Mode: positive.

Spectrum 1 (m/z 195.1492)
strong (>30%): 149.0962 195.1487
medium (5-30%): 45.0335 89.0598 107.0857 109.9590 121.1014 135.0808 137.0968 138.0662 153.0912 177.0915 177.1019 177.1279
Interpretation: Ion formula probably C11H19N2O+. It comes off at 3.5 min.

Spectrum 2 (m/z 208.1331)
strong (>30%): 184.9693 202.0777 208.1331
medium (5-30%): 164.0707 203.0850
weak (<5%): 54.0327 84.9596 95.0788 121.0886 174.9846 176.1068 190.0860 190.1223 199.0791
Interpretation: The ion is C12H18NO2+. A better scan would help confirm this. It comes off at 2.9 min.

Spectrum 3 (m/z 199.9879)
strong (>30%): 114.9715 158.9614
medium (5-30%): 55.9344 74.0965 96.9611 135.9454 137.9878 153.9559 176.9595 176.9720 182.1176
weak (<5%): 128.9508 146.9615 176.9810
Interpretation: Reads as inorganic or metal-containing ion. Confidence 0.80. It comes off at 3.3 min.

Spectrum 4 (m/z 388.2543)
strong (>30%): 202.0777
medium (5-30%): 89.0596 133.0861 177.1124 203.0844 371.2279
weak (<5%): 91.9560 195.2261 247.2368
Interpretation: Ion formula probably C16H38NO9+. It comes off at 3.2 min.

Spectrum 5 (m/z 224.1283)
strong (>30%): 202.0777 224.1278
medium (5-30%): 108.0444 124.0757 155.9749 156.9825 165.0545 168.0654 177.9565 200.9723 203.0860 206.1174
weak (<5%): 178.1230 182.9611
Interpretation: Ion formula probably C12H18NO3+. This ion alone may not settle the call. It comes off at 3.1 min.

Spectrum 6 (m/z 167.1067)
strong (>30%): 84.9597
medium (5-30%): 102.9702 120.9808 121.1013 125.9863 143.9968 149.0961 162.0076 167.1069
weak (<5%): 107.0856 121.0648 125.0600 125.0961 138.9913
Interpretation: Ion formula probably C10H15O2+. Some main peaks are unassigned, so the spectrum may be mixed. It comes off at 3.0 min.

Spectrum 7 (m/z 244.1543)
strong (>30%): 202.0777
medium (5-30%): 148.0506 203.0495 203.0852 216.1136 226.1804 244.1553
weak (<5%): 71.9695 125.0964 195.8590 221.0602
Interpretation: Ion formula probably C12H22NO4+. This ion alone may not settle the call. Some main peaks are unassigned, so the spectrum may be mixed. It comes off at 3.6 min.

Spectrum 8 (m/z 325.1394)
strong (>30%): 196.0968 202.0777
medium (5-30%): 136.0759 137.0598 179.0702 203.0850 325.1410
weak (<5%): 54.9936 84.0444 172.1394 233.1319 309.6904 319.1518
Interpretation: Ion C15H21N2O6+, likely [M+H]+ of C15H20N2O6; structure open. Some main peaks are unassigned, so the spectrum may be mixed. It comes off at 2.9 min.

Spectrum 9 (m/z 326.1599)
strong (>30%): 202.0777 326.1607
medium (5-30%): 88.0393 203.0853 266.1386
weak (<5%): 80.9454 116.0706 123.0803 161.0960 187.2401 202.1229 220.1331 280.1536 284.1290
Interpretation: Ion formula probably C16H24NO6+. A better scan would help confirm this. Some main peaks are unassigned, so the spectrum may be mixed. It comes off at 3.3 min.

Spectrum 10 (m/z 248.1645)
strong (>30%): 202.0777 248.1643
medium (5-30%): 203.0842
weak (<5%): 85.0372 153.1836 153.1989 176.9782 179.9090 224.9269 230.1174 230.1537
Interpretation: Ion formula probably C15H22NO2+. A better scan would help confirm this. It comes off at 3.5 min.

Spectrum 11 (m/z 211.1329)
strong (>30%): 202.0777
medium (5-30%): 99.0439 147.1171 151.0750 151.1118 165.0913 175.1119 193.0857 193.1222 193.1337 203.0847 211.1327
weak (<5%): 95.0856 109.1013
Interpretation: Ion C12H19O3+, likely [M+H]+ of C12H18O3; structure open. It comes off at 3.1 min.

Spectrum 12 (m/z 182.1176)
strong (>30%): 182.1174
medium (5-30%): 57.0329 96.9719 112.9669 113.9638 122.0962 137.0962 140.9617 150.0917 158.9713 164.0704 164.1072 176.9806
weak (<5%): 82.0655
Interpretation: Ion C10H16NO2+, likely [M+H]+ of C10H15NO2; structure open. It comes off at 3.1 min.

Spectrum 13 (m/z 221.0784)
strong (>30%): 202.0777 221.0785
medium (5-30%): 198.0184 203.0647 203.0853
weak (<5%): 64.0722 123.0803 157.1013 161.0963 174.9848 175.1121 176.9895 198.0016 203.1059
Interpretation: Ion formula probably C10H14NaO4+. This ion alone may not settle the call. It comes off at 3.6 min.

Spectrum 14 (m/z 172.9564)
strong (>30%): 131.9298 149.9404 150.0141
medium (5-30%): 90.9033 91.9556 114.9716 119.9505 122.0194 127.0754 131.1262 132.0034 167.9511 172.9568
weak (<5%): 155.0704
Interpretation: Reads as inorganic or metal-containing ion. Confidence 0.80. It comes off at 3.4 min.

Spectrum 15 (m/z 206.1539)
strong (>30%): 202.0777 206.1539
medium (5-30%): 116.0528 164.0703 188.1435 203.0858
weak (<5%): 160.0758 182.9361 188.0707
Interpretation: Ion formula probably C13H20NO+. It comes off at 3.5 min.

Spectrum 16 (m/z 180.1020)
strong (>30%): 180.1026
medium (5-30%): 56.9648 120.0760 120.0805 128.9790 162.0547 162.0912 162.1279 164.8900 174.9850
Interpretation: Ion C10H14NO2+, likely [M+H]+ of C10H13NO2; structure open. It comes off at 3.4 min.

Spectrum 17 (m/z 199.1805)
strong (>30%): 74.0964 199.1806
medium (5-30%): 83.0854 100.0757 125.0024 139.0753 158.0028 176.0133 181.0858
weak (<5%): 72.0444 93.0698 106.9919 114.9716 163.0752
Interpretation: [M+H]+ of C11H22N2O; a weak lead is 3-cyclohexyl-1,1-diethylurea, CCN(CC)C(=O)NC1CCCCC1 or something close to it. Class: Organic carbonic acids and derivatives. Confidence 0.50. It comes off at 3.3 min.
Fragment ions: m/z 199.1806 C11H23N2O+ (precursor); m/z 100.0757 C5H10NO+ loss of C6H13N; m/z 93.0698 C7H9+; m/z 83.0854 C6H11+; m/z 74.0964 C4H12N+; m/z 72.0444 C3H6NO+
Possible structures for C11H22N2O [M+H]+ (probability): 0.47 3-cyclohexyl-1,1-diethylurea, CCN(CC)C(=O)NC1CCCCC1; 0.53 other

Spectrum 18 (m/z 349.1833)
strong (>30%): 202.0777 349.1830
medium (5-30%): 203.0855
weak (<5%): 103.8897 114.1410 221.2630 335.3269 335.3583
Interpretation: The ion is C14H30NaO8+. This ion alone may not settle the call. Some main peaks are unassigned, so the spectrum may be mixed. It comes off at 3.0 min.

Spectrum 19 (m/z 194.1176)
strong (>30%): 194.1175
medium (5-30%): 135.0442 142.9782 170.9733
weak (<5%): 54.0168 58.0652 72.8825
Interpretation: Ion C11H16NO2+, likely [M+H]+ of C11H15NO2; structure open. It comes off at 3.3 min.

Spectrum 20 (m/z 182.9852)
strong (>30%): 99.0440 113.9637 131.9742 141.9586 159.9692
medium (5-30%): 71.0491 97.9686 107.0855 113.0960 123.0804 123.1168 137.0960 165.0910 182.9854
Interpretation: Reads as inorganic or metal-containing ion. A better scan would help confirm this. Confidence 0.78. It comes off at 3.4 min.

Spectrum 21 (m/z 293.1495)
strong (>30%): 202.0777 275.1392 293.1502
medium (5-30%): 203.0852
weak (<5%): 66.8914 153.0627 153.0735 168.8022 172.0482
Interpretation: Ion formula probably C15H21N2O4+. A better scan would help confirm this. It comes off at 3.1 min.

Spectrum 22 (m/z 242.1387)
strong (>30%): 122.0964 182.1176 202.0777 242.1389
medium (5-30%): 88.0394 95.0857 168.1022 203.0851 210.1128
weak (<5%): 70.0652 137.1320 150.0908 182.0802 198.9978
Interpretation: The ion is C12H20NO4+. A better scan would help confirm this. Confidence 0.98. It comes off at 3.4 min.
Fragment ions: m/z 242.1389 C12H20NO4+ (precursor); m/z 210.1128 C11H16NO3+ loss of CH4O; m/z 182.1176 C10H16NO2+ loss of C2H4O2; m/z 168.1022 C9H14NO2+ loss of C3H6O2; m/z 122.0964 C8H12N+; m/z 95.0857 C7H11+; m/z 88.0394 C3H6NO2+

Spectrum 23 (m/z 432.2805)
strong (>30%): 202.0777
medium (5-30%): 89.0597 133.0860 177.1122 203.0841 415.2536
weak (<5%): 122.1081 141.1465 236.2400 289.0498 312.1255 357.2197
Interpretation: Ion formula probably C18H42NO10+. It comes off at 3.4 min.

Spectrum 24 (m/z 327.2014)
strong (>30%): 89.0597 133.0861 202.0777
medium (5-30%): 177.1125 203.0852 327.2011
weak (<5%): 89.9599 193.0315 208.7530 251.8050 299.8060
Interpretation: Ion formula probably C14H31O8+. Some main peaks are unassigned, so the spectrum may be mixed. It comes off at 2.9 min.

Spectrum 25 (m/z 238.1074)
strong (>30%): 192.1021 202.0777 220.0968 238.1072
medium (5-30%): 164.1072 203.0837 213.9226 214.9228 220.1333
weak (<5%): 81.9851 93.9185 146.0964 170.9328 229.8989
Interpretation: The ion is C12H16NO4+. Confidence 0.99. It comes off at 2.9 min.
Fragment ions: m/z 238.1072 C12H16NO4+ (precursor); m/z 220.0968 C12H14NO3+ loss of H2O; m/z 192.1021 C11H14NO2+ loss of CH2O2; m/z 164.1072 C10H14NO+ loss of C2H2O3

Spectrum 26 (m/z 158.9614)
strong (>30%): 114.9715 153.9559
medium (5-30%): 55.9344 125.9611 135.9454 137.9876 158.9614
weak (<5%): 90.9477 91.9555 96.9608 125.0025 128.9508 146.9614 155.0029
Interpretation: Reads as inorganic or metal-containing ion. Confidence 0.80. It comes off at 3.2 min.

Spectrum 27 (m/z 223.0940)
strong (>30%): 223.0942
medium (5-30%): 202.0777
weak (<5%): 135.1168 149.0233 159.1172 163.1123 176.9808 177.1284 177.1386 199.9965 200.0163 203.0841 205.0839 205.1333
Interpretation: Ion formula probably C10H16NaO4+. This ion alone may not settle the call. It comes off at 2.9 min.

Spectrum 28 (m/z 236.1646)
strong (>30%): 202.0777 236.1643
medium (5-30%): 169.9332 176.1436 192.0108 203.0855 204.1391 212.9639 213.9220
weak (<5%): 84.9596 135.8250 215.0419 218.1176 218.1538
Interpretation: Ion formula probably C14H22NO2+. Some main peaks are unassigned, so the spectrum may be mixed. It comes off at 3.4 min.

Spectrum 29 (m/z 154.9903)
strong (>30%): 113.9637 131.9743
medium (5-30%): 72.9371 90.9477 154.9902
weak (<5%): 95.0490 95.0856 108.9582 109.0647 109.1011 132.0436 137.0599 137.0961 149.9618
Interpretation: Reads as inorganic or metal-containing ion. Confidence 0.80. It comes off at 3.6 min.

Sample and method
Listed for the study as a whole: Synechococcus, environmental samples
Instrument: Orbitrap Exploris 480
Method: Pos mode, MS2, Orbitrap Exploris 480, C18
Material: algal extract only
Dataset: DOM Interlab Ring Trial LCMS - Lab 26
Keywords: LCMS, DOM, Algal, Interlab
